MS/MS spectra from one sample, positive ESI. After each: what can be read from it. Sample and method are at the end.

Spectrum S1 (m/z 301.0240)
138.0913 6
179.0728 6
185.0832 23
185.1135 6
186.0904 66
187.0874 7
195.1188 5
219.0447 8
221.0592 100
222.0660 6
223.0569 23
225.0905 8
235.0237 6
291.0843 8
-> Ranked ion formulas (unconfirmed): C12H14ClN2OS2+ (score 0.13, explains 46%). Eluted at 0.6 min.

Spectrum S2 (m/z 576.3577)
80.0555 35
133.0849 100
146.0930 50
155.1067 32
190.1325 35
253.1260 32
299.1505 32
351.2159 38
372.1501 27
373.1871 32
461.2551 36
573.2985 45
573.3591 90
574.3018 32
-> Low-mass fragments fit 155.1067 C9H15O2+. Eluted at 4.3 min.

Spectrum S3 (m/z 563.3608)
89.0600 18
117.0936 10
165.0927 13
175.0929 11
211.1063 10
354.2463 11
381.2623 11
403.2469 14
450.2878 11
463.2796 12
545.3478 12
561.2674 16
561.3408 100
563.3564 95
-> Neutral losses: H2O to 545.3478. Low-mass fragments fit 89.0600 C4H9O2+. Eluted at 4.7 min.

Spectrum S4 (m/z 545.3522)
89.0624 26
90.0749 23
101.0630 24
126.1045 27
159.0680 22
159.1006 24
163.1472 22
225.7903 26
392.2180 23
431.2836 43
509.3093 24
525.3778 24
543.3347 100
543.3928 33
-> Low-mass fragments fit 163.1472 C12H19+. Eluted at 5.2 min.
